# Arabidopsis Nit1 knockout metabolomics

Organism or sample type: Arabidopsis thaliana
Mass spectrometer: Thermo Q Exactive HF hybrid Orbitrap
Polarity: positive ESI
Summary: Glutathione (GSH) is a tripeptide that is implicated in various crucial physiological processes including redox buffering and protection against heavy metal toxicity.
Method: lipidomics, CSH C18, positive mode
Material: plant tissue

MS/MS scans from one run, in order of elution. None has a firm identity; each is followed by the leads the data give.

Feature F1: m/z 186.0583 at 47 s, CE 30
weak: 93.0574 [C6H7N+•], 168.0478 [C8H10NOS+ (loss of H2O)]. medium: 106.0653 [C7H8N+ (loss of CH4O2S)]. very strong: 186.0583 [C8H12NO2S+ precursor].
-> Ion formula probably C8H12NO2S+. This spectrum alone may not be enough to confirm it. Confidence 0.74.

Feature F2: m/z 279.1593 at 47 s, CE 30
weak: 80.9480, 205.0863. very strong: 149.0235 [C8H5O3+ (loss of C8H18O)].
-> Tentatively Dibutyl phthalate, CCCCOC(=O)c1ccccc1C(=O)OCCCC or a related isomer (C16H22O4, [M+H]+). Confidence 0.61.
Candidates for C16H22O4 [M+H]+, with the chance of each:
Dibutyl phthalate, CCCCOC(=O)c1ccccc1C(=O)OCCCC (0.41)
Diisobutyl phthalate, CC(C)COC(=O)c1ccccc1C(=O)OCC(C)C (0.04)
Octyl hydrogen phthalate, CCCCCCCCOC(=O)c1ccccc1C(=O)O (0.04)
not listed (0.51)

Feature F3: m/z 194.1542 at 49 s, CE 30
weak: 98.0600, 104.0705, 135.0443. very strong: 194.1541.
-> Ion formula probably C12H20NO+. This ion alone may not settle the call.

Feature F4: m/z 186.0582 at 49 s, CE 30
weak: 93.0574 [C6H7N+•], 168.0476 [C8H10NOS+ (loss of H2O)]. medium: 106.0652 [C7H8N+ (loss of CH4O2S)]. very strong: 186.0582 [C8H12NO2S+ precursor].
-> Ion formula probably C8H12NO2S+. This spectrum alone may not be enough to confirm it. Confidence 0.66.

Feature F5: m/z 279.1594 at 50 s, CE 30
weak: 80.9480, 205.0864. very strong: 149.0235 [C8H5O3+ (loss of C8H18O)].
-> Tentatively Dibutyl phthalate, CCCCOC(=O)c1ccccc1C(=O)OCCCC or a related isomer (C16H22O4, [M+H]+). Confidence 0.61.
Candidates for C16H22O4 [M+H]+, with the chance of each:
Dibutyl phthalate, CCCCOC(=O)c1ccccc1C(=O)OCCCC (0.41)
Diisobutyl phthalate, CC(C)COC(=O)c1ccccc1C(=O)OCC(C)C (0.04)
Octyl hydrogen phthalate, CCCCCCCCOC(=O)c1ccccc1C(=O)O (0.04)
not listed (0.51)

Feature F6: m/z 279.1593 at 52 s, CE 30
weak: 80.9480, 167.0859, 195.0806, 205.0863. medium: 223.0755, 251.0704. very strong: 149.0235 [C8H5O3+ (loss of C8H18O)].
-> C16H23O4+; most likely C16H22O4 as [M+H]+. No structure assigned. Class: Benzene and substituted derivatives. Confidence 0.97.
Candidates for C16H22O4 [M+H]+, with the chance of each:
Dibutyl phthalate, CCCCOC(=O)c1ccccc1C(=O)OCCCC (0.30)
Diisobutyl phthalate, CC(C)COC(=O)c1ccccc1C(=O)OCC(C)C (0.17)
not listed (0.53)

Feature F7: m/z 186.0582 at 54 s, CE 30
weak: 93.0573 [C6H7N+•], 168.0479 [C8H10NOS+ (loss of H2O)]. medium: 106.0652 [C7H8N+ (loss of CH4O2S)]. very strong: 186.0582 [C8H12NO2S+ precursor].
-> Ion formula probably C8H12NO2S+. This spectrum alone may not be enough to confirm it. Confidence 0.57.

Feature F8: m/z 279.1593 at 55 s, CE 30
weak: 80.9480, 205.0861, 223.0751, 251.0704. very strong: 149.0235 [C8H5O3+ (loss of C8H18O)].
-> C16H23O4+; most likely C16H22O4 as [M+H]+. No structure assigned. Confidence 0.99.
Candidates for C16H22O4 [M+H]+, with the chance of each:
Dibutyl phthalate, CCCCOC(=O)c1ccccc1C(=O)OCCCC (0.30)
Diisobutyl phthalate, CC(C)COC(=O)c1ccccc1C(=O)OCC(C)C (0.17)
not listed (0.53)

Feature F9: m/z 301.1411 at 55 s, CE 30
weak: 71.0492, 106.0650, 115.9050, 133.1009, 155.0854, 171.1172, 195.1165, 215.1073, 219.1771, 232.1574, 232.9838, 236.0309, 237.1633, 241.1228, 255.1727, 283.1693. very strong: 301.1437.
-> Formula candidates: C16H22NaO4+ (score 0.24, explains 54%). Fragments with one fitting formula: 171.1172 C13H15+, 133.1009 C10H13+, 106.0650 C7H8N+, 71.0492 C4H7O+.

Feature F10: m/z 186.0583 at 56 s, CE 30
weak: 93.0573 [C6H7N+•], 168.0476 [C8H10NOS+ (loss of H2O)]. medium: 106.0652 [C7H8N+ (loss of CH4O2S)]. very strong: 186.0582 [C8H12NO2S+ precursor].
-> Ion formula probably C8H12NO2S+. This spectrum alone may not be enough to confirm it. Confidence 0.77.

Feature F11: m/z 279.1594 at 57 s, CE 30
weak: 80.9480. very strong: 149.0235 [C8H5O3+ (loss of C8H18O)].
-> Tentatively Dibutyl phthalate, CCCCOC(=O)c1ccccc1C(=O)OCCCC or a related isomer (C16H22O4, [M+H]+). Confidence 0.56.
Candidates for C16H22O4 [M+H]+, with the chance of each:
Dibutyl phthalate, CCCCOC(=O)c1ccccc1C(=O)OCCCC (0.41)
Octyl hydrogen phthalate, CCCCCCCCOC(=O)c1ccccc1C(=O)O (0.04)
not listed (0.55)

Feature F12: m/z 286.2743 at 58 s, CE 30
weak: 81.0700 [C6H9+], 83.0857, 93.0700, 95.0857, 97.1012, 251.2012. medium: 238.2531 [C16H32N+ (loss of CH4O2)], 250.2534 [C17H32N+ (loss of 2 H2O)]. very strong: 268.2638 [C17H34NO+ (loss of H2O)].
-> C17H36NO2+; most likely C17H35NO2 as [M+H]+. No structure assigned. Confidence 1.00.

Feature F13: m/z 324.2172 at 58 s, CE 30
weak: 215.8996, 240.1136, 306.2393. medium: 200.7971, 205.0866, 215.9188, 302.3643. very strong: 149.0235 [C8H5O3+ (loss of C10H25NO)].
-> Ion formula probably C18H30NO4+. Confidence 0.82.

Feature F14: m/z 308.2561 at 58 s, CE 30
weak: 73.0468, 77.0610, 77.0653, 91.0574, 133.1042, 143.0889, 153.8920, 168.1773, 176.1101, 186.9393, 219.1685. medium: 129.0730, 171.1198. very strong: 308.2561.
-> Composition C17H35NNaO2+; not identified further. This ion alone may not settle the call.

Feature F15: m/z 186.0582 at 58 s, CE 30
weak: 93.0575 [C6H7N+•], 168.0478 [C8H10NOS+ (loss of H2O)]. medium: 106.0653 [C7H8N+ (loss of CH4O2S)]. very strong: 186.0583 [C8H12NO2S+ precursor].
-> Ion formula probably C8H12NO2S+. This spectrum alone may not be enough to confirm it. Confidence 0.59.

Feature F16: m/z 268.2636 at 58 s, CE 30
weak: 71.0857 [C5H11+ (loss of C12H23NO)], 79.0544 [C6H7+ (loss of C11H27NO)], 80.9480, 81.0700 [C6H9+ (loss of C11H25NO)], 82.0652 [C5H8N+ (loss of C12H26O)], 83.0491 [C5H7O+ (loss of C12H27N)], 83.0858 [C6H11+ (loss of C11H23NO)], 85.1012 [C6H13+ (loss of C11H21NO)], 86.0600 [C4H8NO+ (loss of C13H26)], 93.0702 [C7H9+ (loss of C10H25NO)], 95.0856 [C7H11+ (loss of C10H23NO)], 96.0807, 97.1014 [C7H13+ (loss of C10H21NO)], 107.0858 [C8H11+ (loss of C9H23NO)], 109.1017 [C8H13+ (loss of C9H21NO)], 121.1018, 135.1171 [C10H15+ (loss of C7H19NO)], 167.0692, 183.0925, 184.0957, 197.1899 [C13H25O+ (loss of C4H9N)], 215.2366, 215.2588, 251.2369, 253.1704. medium: 238.2532 [C16H32N+ (loss of CH2O)], 250.2532 [C17H32N+ (loss of H2O)]. strong: 211.1233. very strong: 268.2638 [C17H34NO+ precursor].
-> Composition C17H34NO+; not identified further. Confidence 0.99.
